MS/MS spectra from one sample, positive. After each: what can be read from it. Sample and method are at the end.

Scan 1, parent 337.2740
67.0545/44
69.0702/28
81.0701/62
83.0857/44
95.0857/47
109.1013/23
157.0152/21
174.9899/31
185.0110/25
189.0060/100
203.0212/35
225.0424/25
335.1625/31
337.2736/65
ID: Composition C21H37O3+; not identified further. Observed at 8.2 min.

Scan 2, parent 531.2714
104.9523/5
119.0856/100 [C9H11+]
123.0741/6
176.9919/23 [C3H7NaO5P+]
189.7697/6
195.0032/44 [C3H9NaO6P+]
337.2756/7
531.2686/24 [C24H45NaO9P+ precursor]
ID: Best ion formula, uncertain: C24H45NaO9P+. This ion alone may not settle the call. Confidence 0.62. Observed at 7.9 min.

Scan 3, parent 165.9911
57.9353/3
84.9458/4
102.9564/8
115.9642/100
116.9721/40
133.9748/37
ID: Likely inorganic or metal-containing ion. Confidence 0.80. Observed at 8.1 min.

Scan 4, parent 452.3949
62.9822/8
80.1041/5
89.0599/100
124.9375/5
133.0863/68
156.9644/9
239.1488/65 [C10H23O6+]
421.2090/28
ID: Ion C24H54NO6+, likely [M+NH4]+ of C24H50O6; structure open. Confidence 0.77. Observed at 7.7 min.
Possible structures for C24H50O6 [M+NH4]+ (probability): CCCCCCCCCCCCCCOCCOCCOCCOCCOCCO, p=0.47; not listed, p=0.53

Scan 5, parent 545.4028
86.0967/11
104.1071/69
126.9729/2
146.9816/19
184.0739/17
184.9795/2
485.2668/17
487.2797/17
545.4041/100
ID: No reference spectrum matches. No confident formula. By mass alone: 104.1071 C5H14NO+, 86.0967 C5H12N+. Often a marker: 104.1071 (choline); isomers are possible. Observed at 7.6 min.

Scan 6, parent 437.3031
57.0703/4 [C4H9+]
69.0702/15 [C5H9+]
71.0859/4 [C5H11+]
75.0443/6 [C3H7O2+]
81.0702/6 [C6H9+]
83.0858/14 [C6H11+]
95.0855/4
97.1014/12 [C7H13+]
109.1014/3
111.1172/4
112.9998/100 [CH6O4P+]
169.0264/15 [C4H10O5P+]
ID: Ion C22H46O6P+, likely [M+H]+ of C22H45O6P; structure open. Confidence 0.81. Observed at 7.8 min.
Possible structures for C22H45O6P [M+H]+ (probability): CCCCCCCCC=CCCCCCCCCOCC(O)COP(=O)(O)OC (in silico), p=0.18; not listed, p=0.82

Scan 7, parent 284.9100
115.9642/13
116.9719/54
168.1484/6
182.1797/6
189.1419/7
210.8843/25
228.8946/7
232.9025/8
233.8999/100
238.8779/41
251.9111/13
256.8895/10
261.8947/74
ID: Likely inorganic or metal-containing ion. Confidence 0.80. Observed at 7.9 min.

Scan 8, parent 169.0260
57.0340/7 [C3H5O+]
104.9518/4
112.9999/100 [CH6O4P+ loss of C3H4O]
117.9596/42
118.9602/5
118.9674/19
119.9573/12
120.9651/4
135.9703/18
137.9678/5
169.0263/24 [C4H10O5P+ precursor]
ID: Ion C4H10O5P+, likely [M+H]+ of C4H9O5P; structure open. Likely class: Organic phosphoric acids and derivatives. A better scan would help confirm this. Confidence 0.84. Observed at 7.6 min.
Possible structures for C4H9O5P [M+H]+ (probability): methyl oxiran-2-ylmethyl hydrogen phosphate, COP(=O)(O)OCC1CO1, p=0.12; COP1(=O)OCC(O)CO1, p=0.03; not listed, p=0.85

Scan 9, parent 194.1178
58.0657/17 [C3H8N+]
111.9686/2
135.0442/59 [C8H7O2+ loss of C3H9N]
194.1178/100 [C11H16NO2+ precursor]
ID: Tentatively (4-carboxyphenyl)methyl-trimethylazanium, C[N+](C)(C)Cc1ccc(C(=O)O)cc1 (C11H16NO2, [M]+). Confidence 0.58. Observed at 8.0 min.
Possible structures for C11H16NO2 [M]+ (probability): (4-carboxyphenyl)methyl-trimethylazanium, C[N+](C)(C)Cc1ccc(C(=O)O)cc1, p=0.58; (3-carboxyphenyl)methyl-trimethylazanium, C[N+](C)(C)Cc1cccc(C(=O)O)c1, p=0.06; not listed, p=0.36

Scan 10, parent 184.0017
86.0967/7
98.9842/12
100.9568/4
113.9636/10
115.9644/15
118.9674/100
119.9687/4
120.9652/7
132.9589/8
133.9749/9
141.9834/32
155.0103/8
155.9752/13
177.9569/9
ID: Likely inorganic or metal-containing ion. Confidence 0.80. Observed at 8.0 min.

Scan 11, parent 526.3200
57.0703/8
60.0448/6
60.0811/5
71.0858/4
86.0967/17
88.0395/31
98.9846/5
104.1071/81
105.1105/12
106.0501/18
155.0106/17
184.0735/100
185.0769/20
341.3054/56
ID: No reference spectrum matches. No confident formula. By mass alone: 106.0501 C3H8NO3+, 104.1071 C5H14NO+, 88.0395 C3H6NO2+, 86.0967 C5H12N+, 60.0448 C2H6NO+, 57.0703 C4H9+. Often a marker: 104.1071 (choline); isomers are possible. Observed at 8.1 min.

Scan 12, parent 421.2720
85.1017/4
98.9844/34 [H4O4P+]
155.0105/91 [C3H8O5P+]
183.0420/100 [C5H12O5P+]
253.3060/4
328.0371/4
ID: Best ion formula, uncertain: C21H42O6P+. Confidence 0.58. Observed at 8.3 min.

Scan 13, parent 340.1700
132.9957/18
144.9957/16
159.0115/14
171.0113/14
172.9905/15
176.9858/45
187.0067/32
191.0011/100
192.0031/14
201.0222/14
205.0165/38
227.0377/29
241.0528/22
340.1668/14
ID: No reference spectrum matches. No confident formula. Observed at 7.8 min.

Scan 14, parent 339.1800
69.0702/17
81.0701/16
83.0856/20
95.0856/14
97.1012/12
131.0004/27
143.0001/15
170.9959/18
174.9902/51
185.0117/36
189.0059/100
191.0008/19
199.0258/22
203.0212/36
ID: Best ion formula, uncertain: C18H27O6+. This spectrum alone may not be enough to confirm it. Much of the strong signal is not assigned to this ion. Observed at 8.2 min.

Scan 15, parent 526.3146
57.0703/15 [C4H9+]
60.0449/8 [C2H6NO+]
71.0858/15 [C5H11+]
81.0702/6 [C6H9+]
86.0966/21 [C5H12N+]
88.0393/56 [C3H6NO2+]
98.9842/6 [H4O4P+]
104.1071/74 [C5H14NO+]
105.1107/22
106.0501/31 [C3H8NO3+]
155.0106/42 [C3H8O5P+]
184.0735/89 [C5H15NO4P+]
185.0774/30
341.3051/100 [C21H41O3+]
ID: Tentatively the lipid LPS 18:0 (C24H48NO9P, [M+H]+). Confidence 0.91. Observed at 7.6 min.

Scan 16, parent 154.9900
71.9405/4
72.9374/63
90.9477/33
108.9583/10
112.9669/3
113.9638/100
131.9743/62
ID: Likely inorganic or metal-containing ion. Confidence 0.80. Observed at 8.1 min.

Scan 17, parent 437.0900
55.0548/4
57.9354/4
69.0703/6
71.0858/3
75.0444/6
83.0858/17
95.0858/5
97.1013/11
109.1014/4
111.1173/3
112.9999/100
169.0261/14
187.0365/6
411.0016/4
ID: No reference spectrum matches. Ranked ion formulas (unconfirmed): C14H22NaO14+ (score 0.23, explains 83%). By mass alone: 97.1013 C7H13+, 95.0858 C7H11+, 83.0858 C6H11+, 75.0444 C3H7O2+, 69.0703 C5H9+. Observed at 7.8 min.

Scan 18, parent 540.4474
89.0598/100
133.0861/79
177.1124/16
327.2017/30 [C14H31O8+]
513.6190/3
ID: Tentatively CCCCCCCCCCCCCCOCCOCCOCCOCCOCCOCCOCCO or a related isomer (C28H58O8, [M+NH4]+). Confidence 0.61. Observed at 7.6 min.
Possible structures for C28H58O8 [M+NH4]+ (probability): CCCCCCCCCCCCCCOCCOCCOCCOCCOCCOCCOCCO, p=0.61; not listed, p=0.39

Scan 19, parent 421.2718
71.0859/3
85.1014/4
98.9842/33 [H4O4P+]
155.0105/86 [C3H8O5P+]
183.0418/100 [C5H12O5P+]
ID: Best ion formula, uncertain: C21H42O6P+. Confidence 0.58. Observed at 7.8 min.

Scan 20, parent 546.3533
86.0967/8 [C5H12N+]
95.0472/7 [C4H8NaO+]
104.1071/100 [C5H14NO+]
108.0469/6
112.1392/8
115.9625/5
146.9819/24 [C2H5NaO4P+]
180.2242/6
184.8888/6
184.9138/7
193.2498/7
487.2814/40 [C23H45NaO7P+ loss of C3H9N]
ID: Tentatively the lipid LPC 18:0 (C26H54NO7P, [M+Na]+). Confidence 0.60. Observed at 8.4 min.

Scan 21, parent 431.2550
95.0859/4 [C7H11+]
109.1011/3
113.0000/44
120.0809/7
166.0863/6
169.0263/100
191.0074/5 [C4H9NaO5P+]
263.2369/5 [C18H31O+]
383.2578/3
431.2504/29 [C20H41NaO6P+ precursor]
ID: Best ion formula, uncertain: C20H41NaO6P+. A better scan would help confirm this. Confidence 0.66. Observed at 8.1 min.

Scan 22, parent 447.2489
62.8867/4
74.9302/5
98.9843/45
134.9817/23 [CH5NaO4P+]
155.0106/76
183.0416/100
186.9686/34
312.9378/5
447.2533/34 [C20H41NaO7P+ precursor]
ID: Tentatively CCCCCCCCCCCCCCCC(=O)OCC(O)COP(=O)(O)OC or a related isomer (C20H41O7P, [M+Na]+). Likely class: Glycerophospholipids. A better scan would help confirm this. Confidence 0.55. Observed at 7.8 min.
Possible structures for C20H41O7P [M+Na]+ (probability): CCCCCCCCCCCCCCCC(=O)OCC(O)COP(=O)(O)OC, p=0.55; not listed, p=0.45

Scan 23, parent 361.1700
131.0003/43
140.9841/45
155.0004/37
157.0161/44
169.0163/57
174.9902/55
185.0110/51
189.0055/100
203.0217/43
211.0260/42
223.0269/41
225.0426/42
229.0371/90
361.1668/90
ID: Reads as nickel adduct ion (NiC17H35O2S+). Confidence 0.69. Observed at 7.7 min.

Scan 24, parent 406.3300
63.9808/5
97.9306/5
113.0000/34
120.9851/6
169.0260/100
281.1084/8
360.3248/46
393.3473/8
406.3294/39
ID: Best ion formula, uncertain: C23H45NNaO3+. A better scan would help confirm this. Observed at 8.2 min.

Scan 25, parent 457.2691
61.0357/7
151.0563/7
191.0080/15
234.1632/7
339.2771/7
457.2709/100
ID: Best ion formula, uncertain: C22H43NaO6P+. A better scan would help confirm this. Observed at 7.8 min.

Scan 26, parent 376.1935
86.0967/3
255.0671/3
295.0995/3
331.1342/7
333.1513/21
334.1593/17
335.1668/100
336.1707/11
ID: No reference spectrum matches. Ranked ion formulas (unconfirmed): C21H30NO3S+ (score 0.14, explains 56%). Observed at 7.8 min.

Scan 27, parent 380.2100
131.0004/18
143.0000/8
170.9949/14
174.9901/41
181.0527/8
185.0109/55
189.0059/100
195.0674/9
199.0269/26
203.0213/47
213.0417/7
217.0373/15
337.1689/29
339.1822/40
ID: Likely metal adduct ion. Confidence 0.87. Observed at 8.2 min.

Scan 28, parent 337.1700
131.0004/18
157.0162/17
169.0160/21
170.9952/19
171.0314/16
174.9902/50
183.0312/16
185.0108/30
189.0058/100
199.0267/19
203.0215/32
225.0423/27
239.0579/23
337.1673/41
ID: Reads as nickel adduct ion (NiC15H35O2S+). Confidence 0.66. Observed at 7.7 min.

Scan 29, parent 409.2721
57.0340/7 [C3H5O+]
57.0704/12 [C4H9+]
69.0705/5 [C5H9+]
83.0859/12 [C6H11+]
85.1015/3
87.0444/3
93.0425/3
97.1014/12 [C7H13+]
113.0000/80 [CH6O4P+]
169.0263/100 [C4H10O5P+]
ID: Ion C20H42O6P+, likely [M+H]+ of C20H41O6P; structure open. Confidence 0.89. Observed at 8.2 min.
Possible structures for C20H41O6P [M+H]+ (probability): CCCCCCCCCCCCCCCC1OCC(COP(=O)(O)OC)O1 (in silico), p=0.19; not listed, p=0.81

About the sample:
Source: Mus musculus
Acquired on: Q Exactive
Study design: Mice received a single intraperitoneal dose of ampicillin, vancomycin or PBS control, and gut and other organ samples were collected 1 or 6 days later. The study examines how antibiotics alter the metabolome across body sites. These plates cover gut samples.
Sample: method: reverse phase C18, positive ESI, Q Exactive; extract: methanol-water (1:1)
Title: ABX 3D Mouse Plates 1-16
Keywords: 3DMouse
MassIVE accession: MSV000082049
